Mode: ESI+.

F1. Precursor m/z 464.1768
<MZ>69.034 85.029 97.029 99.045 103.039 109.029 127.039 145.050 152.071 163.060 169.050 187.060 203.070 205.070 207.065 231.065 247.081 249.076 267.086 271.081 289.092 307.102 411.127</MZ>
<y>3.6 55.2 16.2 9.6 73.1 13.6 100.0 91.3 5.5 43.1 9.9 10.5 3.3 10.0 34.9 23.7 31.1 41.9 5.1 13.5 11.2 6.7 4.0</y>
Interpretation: [M+NH4]+ of C19H26O12; a weak lead is COc1cc(OC2OC(COC(=O)CC(C)(O)CC(=O)O)C(O)C(O)C2O)ccc1O or something close to it. RT = 6.3 min.
Chance of each structure for C19H26O12 [M+NH4]+: COc1cc(OC2OC(COC(=O)CC(C)(O)CC(=O)O)C(O)C(O)C2O)ccc1O 0.28; other 0.72
Fragment ions: 307.102: C12H19O9+; 289.092: C12H17O8+; 271.081: C12H15O7+; 267.086: C13H15O6+; 249.076: C13H13O5+; 247.081: C10H15O7+; 231.065: C13H11O4+; 207.065: C11H11O4+; 205.070: C8H13O6+; 187.060: C8H11O5+; 169.050: C8H9O4+; 163.060: C6H11O5+; 152.071: C8H10NO2+; 145.050: C6H9O4+; 127.039: C6H7O3+; 109.029: C6H5O2+; 103.039: C4H7O3+; 99.045: C5H7O2+; 97.029: C5H5O2+; 85.029: C4H5O2+

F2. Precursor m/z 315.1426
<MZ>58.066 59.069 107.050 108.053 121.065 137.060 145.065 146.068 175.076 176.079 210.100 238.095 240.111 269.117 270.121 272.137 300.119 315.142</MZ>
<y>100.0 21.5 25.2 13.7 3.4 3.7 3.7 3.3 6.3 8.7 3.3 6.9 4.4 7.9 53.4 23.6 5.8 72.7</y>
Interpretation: The ion is C18H20NO4+. What was isolated is the M+1 isotope of that ion. RT = 6.3 min

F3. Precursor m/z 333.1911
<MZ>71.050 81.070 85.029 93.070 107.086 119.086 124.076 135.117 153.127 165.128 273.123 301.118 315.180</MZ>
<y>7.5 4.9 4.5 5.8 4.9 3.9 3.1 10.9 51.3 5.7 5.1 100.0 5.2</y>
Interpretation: Tentative composition C16H29O7+. Much of the strong signal is not assigned to this ion. RT = 6.3 min

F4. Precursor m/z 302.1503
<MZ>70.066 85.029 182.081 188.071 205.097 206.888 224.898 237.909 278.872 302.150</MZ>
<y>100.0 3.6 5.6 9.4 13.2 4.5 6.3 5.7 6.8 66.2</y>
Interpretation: Likely prolyltryptophan, O=C(O)C(Cc1c[nH]c2ccccc12)NC(=O)C1CCCN1 or a close isomer (C16H19N3O3, [M+H]+). Class: Carboxylic acids and derivatives. RT = 6.3 min.
Chance of each structure for C16H19N3O3 [M+H]+: prolyltryptophan, O=C(O)C(Cc1c[nH]c2ccccc12)NC(=O)C1CCCN1 0.74; other 0.26
Fragment ions: 302.150: C16H20N3O3+ (precursor); 205.097: C11H13N2O2+ (loss of C5H7NO); 188.071: C11H10NO2+; 182.081: C9H12NO3+; 70.066: C4H8N+

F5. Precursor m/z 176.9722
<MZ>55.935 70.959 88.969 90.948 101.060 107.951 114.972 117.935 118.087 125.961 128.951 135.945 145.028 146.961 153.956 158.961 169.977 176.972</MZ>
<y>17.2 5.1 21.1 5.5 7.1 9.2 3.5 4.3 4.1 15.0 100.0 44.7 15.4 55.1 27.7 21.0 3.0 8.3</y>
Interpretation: Likely inorganic or metal-containing ion. RT = 6.6 min

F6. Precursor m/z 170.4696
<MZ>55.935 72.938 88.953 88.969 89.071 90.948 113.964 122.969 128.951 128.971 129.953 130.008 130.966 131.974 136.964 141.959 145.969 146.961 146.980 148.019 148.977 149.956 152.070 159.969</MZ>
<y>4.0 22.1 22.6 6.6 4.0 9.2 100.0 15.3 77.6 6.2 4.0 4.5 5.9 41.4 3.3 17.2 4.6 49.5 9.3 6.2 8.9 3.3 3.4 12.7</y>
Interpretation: Likely inorganic or metal-containing ion. RT = 6.7 min

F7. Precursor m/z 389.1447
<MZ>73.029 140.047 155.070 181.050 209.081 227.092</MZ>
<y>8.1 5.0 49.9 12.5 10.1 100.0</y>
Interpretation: [M+H]+ of C17H24O10; a weak lead is COc1cc(C(=O)CCOC2OC(CO)C(O)C(O)C2O)cc(OC)c1O or something close to it. RT = 6.8 min.
Chance of each structure for C17H24O10 [M+H]+: COc1cc(C(=O)CCOC2OC(CO)C(O)C(O)C2O)cc(OC)c1O 0.21; other 0.79
Fragment ions: 227.092: C11H15O5+; 209.081: C11H13O4+; 181.050: C9H9O4+; 155.070: C8H11O3+; 73.029: C3H5O2+

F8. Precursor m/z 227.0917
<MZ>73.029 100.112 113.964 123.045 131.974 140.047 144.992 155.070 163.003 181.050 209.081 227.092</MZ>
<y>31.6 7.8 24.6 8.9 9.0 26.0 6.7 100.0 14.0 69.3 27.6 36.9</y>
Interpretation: [M+H]+ of C11H14O5, probably COc1cc(C(=O)CCO)cc(OC)c1O. Class: Organooxygen compounds. RT = 6.8 min.
Chance of each structure for C11H14O5 [M+H]+: COc1cc(C(=O)CCO)cc(OC)c1O 0.72; other 0.28
Fragment ions: 227.092: C11H15O5+ (precursor); 209.081: C11H13O4+ (loss of H2O); 181.050: C9H9O4+ (loss of C2H6O); 155.070: C8H11O3+ (loss of C3H4O2); 140.047: C7H8O3+•; 123.045: C7H7O2+; 73.029: C3H5O2+

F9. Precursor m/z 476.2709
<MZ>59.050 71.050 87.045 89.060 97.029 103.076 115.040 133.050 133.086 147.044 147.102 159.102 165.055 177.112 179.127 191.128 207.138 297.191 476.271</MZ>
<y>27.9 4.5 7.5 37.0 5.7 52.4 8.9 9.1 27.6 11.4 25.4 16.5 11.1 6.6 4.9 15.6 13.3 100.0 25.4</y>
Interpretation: Small ions: 159.102 C8H15O3+, 147.102 C7H15O3+, 133.086 C6H13O3+, 133.050 C5H9O4+, 115.040 C5H7O3+, 103.076 C5H11O2+, 97.029 C5H5O2+, 89.060 C4H9O2+. Commonly read as 133.086 (polyethylene glycol unit), 89.060 (polyethylene glycol unit), though other structures fit. Tentative formulas, best first: C19H42NO12+, score 0.46. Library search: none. RT = 6.8 min

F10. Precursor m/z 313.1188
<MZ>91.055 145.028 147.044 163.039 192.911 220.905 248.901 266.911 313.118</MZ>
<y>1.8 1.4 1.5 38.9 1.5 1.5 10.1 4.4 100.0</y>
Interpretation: Likely formula C17H16N2O4 ([M+H]+, ion C17H17N2O4+). RT = 6.9 min.
Fragment ions: 313.118: C17H17N2O4+ (precursor); 163.039: C9H7O3+; 91.055: C7H7+

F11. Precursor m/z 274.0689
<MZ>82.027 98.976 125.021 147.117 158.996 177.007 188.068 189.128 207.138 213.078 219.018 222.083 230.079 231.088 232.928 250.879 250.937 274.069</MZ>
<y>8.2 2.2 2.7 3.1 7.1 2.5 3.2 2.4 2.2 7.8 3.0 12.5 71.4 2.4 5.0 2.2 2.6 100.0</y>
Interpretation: Tentative composition C12H13NNaO5+. RT = 7.2 min.
Fragment ions: 274.069: C12H13NNaO5+ (precursor); 230.079: C11H13NNaO3+ (loss of CO2); 188.068: C9H11NNaO2+ (loss of C3H2O3); 82.027: C2H5NNaO+

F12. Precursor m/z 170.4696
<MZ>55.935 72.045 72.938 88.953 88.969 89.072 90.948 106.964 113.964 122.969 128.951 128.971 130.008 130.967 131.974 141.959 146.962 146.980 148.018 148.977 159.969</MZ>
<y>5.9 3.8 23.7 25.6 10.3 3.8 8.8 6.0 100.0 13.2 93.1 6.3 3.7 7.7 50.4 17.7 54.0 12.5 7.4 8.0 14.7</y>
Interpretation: Likely inorganic or metal-containing ion. RT = 7.3 min

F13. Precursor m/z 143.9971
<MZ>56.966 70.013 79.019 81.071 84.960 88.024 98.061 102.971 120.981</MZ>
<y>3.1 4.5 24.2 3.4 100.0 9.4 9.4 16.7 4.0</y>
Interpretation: Likely calcium adduct ion: CaC3H6NO3+. RT = 7.3 min

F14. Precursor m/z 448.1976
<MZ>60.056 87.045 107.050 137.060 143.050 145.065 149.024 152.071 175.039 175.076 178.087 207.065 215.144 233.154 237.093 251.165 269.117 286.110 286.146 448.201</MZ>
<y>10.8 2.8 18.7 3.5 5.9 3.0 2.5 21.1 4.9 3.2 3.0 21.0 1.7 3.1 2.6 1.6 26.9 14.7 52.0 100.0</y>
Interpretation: Precursor loses C6H10O5 to 286.146. Small ions: 152.071 C8H10NO2+, 137.060 C8H9O2+, 107.050 C7H7O+. No formula scored well. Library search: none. RT = 7.3 min

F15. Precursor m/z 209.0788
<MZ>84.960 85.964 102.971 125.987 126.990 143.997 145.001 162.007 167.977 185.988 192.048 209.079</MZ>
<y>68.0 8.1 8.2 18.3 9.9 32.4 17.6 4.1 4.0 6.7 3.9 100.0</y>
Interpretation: The ion is C9H14NaO4+. This ion alone may not settle the call. Much of the strong signal is not assigned to this ion. RT = 7.5 min

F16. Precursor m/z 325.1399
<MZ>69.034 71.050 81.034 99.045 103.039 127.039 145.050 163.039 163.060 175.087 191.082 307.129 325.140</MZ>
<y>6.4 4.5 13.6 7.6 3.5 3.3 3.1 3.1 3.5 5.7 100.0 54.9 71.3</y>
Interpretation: [M+H]+ of C15H20N2O6, probably Quinoxalinedione + 2Methyl +, Cc1cc2[nH]c(=O)c(=O)n(CC(O)C(O)C(O)CO)c2cc1C. Class: Diazanaphthalenes. RT = 7.6 min.
Chance of each structure for C15H20N2O6 [M+H]+: Quinoxalinedione + 2Methyl +, Cc1cc2[nH]c(=O)c(=O)n(CC(O)C(O)C(O)CO)c2cc1C 0.84; other 0.16
Fragment ions: 325.140: C15H21N2O6+ (precursor); 307.129: C15H19N2O5+ (loss of H2O); 191.082: C10H11N2O2+; 175.087: C10H11N2O+; 99.045: C5H7O2+; 81.034: C5H5O+; 71.050: C4H7O+; 69.034: C4H5O+

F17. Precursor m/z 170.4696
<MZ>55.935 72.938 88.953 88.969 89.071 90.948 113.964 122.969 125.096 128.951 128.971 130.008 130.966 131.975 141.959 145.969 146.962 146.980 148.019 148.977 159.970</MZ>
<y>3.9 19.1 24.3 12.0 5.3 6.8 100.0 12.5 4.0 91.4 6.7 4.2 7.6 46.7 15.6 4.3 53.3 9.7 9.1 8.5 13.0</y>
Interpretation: Likely inorganic or metal-containing ion. RT = 7.6 min

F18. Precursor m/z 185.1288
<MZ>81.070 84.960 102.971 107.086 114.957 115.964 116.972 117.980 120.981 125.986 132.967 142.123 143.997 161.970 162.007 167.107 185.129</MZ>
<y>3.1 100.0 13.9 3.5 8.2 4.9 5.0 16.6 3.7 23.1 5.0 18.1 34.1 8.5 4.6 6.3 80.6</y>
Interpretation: Tentative composition C9H17N2O2+. The call may need more than this one scan. Much of the strong signal is not assigned to this ion. RT = 7.8 min

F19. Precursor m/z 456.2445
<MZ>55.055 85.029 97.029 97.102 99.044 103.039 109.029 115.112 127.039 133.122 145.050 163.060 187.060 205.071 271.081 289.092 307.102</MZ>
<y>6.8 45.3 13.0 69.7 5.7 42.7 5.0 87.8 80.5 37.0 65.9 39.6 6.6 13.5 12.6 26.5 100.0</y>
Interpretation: Likely formula C19H34O11 ([M+NH4]+, ion C19H38NO11+). RT = 8.1 min.
Fragment ions: 205.071: C8H13O6+; 187.060: C8H11O5+; 163.060: C6H11O5+; 145.050: C6H9O4+; 133.122: C7H17O2+; 127.039: C6H7O3+; 115.112: C7H15O+; 109.029: C6H5O2+; 103.039: C4H7O3+; 99.044: C5H7O2+; 97.102: C7H13+; 97.029: C5H5O2+; 85.029: C4H5O2+; 55.055: C4H7+

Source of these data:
Species: Piper nigrum
Acquired on: Q Exactive
Study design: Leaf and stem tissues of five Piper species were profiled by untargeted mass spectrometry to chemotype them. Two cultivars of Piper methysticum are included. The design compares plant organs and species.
Material: leaf
Dataset: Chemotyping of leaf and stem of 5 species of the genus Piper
Keywords: piper
